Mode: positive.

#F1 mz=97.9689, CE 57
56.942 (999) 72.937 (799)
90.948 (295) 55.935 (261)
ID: Likely inorganic or metal-containing ion. Estimated probability 0.80. tR 108 s.

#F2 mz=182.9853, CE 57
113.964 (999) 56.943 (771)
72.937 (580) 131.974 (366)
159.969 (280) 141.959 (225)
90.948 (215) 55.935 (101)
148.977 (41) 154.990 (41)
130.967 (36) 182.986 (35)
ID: Likely inorganic or metal-containing ion. Estimated probability 0.80. tR 106 s.

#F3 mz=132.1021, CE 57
86.097 (999)(C5H12N+ (loss of CH2O2)) 90.903 (445)
108.914 (54) 69.070 (42)(C5H9+ (loss of CH5NO2))
126.925 (38)
ID: Tentatively Leucine, CC(C)CC(N)C(=O)O or a related isomer (C6H13NO2, [M+H]+). Class: Carboxylic acids and derivatives. Estimated probability 0.55. tR 112 s.
Candidates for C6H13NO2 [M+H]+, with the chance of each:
  Leucine, CC(C)CC(N)C(=O)O (0.55)
  Isoleucine, CCC(C)C(N)C(=O)O (0.10)
  other (0.35)

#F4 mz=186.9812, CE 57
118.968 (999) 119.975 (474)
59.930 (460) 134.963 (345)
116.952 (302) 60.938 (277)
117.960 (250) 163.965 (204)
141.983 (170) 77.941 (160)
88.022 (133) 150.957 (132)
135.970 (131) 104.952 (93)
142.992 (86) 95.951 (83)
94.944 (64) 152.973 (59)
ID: Likely inorganic or metal-containing ion. Estimated probability 0.80. tR 106 s.

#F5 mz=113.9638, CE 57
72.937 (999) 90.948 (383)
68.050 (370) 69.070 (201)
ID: Likely inorganic or metal-containing ion. Estimated probability 0.65. tR 109 s.

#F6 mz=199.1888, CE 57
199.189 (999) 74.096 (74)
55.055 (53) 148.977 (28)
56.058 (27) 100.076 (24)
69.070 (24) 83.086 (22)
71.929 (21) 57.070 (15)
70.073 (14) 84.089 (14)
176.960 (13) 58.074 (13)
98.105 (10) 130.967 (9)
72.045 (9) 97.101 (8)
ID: Fragments with one fitting formula: 74.096 C4H12N+. No formula scored well. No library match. tR 109 s.

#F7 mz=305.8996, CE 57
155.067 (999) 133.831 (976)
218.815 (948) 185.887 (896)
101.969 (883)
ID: Likely inorganic or metal-containing ion. Estimated probability 0.65. tR 107 s.

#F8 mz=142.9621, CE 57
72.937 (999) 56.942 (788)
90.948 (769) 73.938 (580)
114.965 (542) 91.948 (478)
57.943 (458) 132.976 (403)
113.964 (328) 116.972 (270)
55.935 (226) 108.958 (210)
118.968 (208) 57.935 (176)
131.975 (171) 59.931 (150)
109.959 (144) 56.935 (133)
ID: Likely inorganic or metal-containing ion. Estimated probability 0.80. The spectrum may be mixed. tR 111 s.

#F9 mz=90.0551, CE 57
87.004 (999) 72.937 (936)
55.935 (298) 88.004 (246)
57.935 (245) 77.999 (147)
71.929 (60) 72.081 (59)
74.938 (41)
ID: Composition C3H8NO2+; not identified further. Much of the strong signal is not assigned to this ion. The spectrum may be mixed. tR 109 s.

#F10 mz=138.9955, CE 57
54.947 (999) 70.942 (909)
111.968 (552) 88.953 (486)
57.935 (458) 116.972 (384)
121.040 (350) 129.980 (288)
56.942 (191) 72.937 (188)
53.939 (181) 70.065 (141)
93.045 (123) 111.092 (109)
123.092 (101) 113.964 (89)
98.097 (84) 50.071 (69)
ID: Likely inorganic or metal-containing ion. Estimated probability 0.80. tR 108 s.

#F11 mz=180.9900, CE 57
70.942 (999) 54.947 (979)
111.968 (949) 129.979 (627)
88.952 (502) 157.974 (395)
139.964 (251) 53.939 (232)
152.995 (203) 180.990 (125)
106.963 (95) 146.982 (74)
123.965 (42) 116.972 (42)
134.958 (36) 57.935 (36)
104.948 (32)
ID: Likely inorganic or metal-containing ion. Estimated probability 0.80. tR 110 s.

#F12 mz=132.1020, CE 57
86.097 (999)(C5H12N+ (loss of CH2O2)) 90.903 (445)
108.914 (64) 69.070 (49)(C5H9+ (loss of CH5NO2))
ID: Tentatively Leucine, CC(C)CC(N)C(=O)O or a related isomer (C6H13NO2, [M+H]+). Class: Carboxylic acids and derivatives. Estimated probability 0.56. tR 107 s.
Candidates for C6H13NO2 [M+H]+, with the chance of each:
  Leucine, CC(C)CC(N)C(=O)O (0.56)
  Isoleucine, CCC(C)C(N)C(=O)O (0.10)
  other (0.34)

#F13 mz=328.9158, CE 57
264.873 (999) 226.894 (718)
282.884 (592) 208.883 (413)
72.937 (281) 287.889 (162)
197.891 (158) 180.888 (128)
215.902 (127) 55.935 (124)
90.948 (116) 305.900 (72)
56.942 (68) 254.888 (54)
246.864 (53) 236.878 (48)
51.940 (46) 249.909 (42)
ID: Likely inorganic or metal-containing ion. Estimated probability 0.80. tR 108 s.

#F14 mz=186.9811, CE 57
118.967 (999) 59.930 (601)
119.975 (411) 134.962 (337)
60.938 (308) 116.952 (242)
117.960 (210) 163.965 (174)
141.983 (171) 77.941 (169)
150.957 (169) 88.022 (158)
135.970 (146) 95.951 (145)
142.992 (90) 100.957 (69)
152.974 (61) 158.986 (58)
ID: Likely inorganic or metal-containing ion. Estimated probability 0.80. tR 111 s.

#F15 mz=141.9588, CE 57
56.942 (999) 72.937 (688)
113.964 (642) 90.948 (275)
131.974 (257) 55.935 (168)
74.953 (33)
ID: Likely inorganic or metal-containing ion. Estimated probability 0.80. tR 109 s.

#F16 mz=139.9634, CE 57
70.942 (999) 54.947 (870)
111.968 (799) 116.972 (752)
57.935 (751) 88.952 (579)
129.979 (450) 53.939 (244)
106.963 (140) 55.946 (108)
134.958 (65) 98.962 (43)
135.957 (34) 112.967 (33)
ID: Likely inorganic or metal-containing ion. Estimated probability 0.80. tR 110 s.

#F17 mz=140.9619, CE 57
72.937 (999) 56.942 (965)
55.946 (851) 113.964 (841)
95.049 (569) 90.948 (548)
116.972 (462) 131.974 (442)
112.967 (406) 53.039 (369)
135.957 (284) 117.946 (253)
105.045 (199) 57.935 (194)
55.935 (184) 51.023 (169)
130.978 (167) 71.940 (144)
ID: Likely inorganic or metal-containing ion. Estimated probability 0.80. The spectrum may be mixed. tR 110 s.

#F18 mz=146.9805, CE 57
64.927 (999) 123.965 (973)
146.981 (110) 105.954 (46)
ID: Likely inorganic or metal-containing ion. Estimated probability 0.80. tR 110 s.

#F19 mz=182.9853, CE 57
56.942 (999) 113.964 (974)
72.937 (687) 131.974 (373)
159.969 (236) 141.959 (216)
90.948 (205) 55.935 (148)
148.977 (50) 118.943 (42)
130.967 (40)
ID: Likely inorganic or metal-containing ion. Estimated probability 0.80. tR 111 s.

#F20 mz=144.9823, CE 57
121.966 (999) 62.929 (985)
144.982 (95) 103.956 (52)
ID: Likely inorganic or metal-containing ion. Estimated probability 0.80. tR 109 s.

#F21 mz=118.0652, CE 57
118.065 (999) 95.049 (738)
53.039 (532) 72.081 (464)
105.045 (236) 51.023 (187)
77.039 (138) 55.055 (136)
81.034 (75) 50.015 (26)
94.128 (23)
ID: Composition C8H8N+; not identified further. tR 110 s.

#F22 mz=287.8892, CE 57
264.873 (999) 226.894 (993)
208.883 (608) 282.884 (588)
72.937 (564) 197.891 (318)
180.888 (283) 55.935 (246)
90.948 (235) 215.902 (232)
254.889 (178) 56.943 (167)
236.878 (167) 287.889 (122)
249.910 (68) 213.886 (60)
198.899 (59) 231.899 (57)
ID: Likely inorganic or metal-containing ion. Estimated probability 0.80. tR 108 s.

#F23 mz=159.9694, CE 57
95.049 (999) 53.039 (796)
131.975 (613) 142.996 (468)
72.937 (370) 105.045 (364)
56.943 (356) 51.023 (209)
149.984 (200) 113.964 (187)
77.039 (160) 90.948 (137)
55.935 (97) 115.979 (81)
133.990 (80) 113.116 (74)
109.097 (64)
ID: Neutral losses: CO to 131.975, CH2O2 to 113.964. No formula scored well. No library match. tR 108 s.

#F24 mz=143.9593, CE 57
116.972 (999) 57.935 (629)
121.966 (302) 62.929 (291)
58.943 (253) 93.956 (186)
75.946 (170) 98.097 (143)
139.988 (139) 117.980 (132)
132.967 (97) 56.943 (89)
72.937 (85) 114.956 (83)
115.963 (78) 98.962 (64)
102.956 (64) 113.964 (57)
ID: Likely inorganic or metal-containing ion. Estimated probability 0.80. tR 107 s.

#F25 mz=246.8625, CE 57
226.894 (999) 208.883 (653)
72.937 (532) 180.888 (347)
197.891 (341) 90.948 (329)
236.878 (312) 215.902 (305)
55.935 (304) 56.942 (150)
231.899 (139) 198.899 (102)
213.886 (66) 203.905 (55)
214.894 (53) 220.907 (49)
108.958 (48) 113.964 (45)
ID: Likely inorganic or metal-containing ion. Estimated probability 0.80. tR 106 s.

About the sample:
Species named by the depositors: Eggerthella lenta
Acquired on: Thermo Q Exactive HF hybrid Orbitrap
Run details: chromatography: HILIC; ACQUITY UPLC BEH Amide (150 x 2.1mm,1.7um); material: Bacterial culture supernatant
Data set: Time course 3: Growth of Eggerthella lenta in defined media with some samples receiving 13C6 stable isotope labeled arginine (intracellular samples)
Accession: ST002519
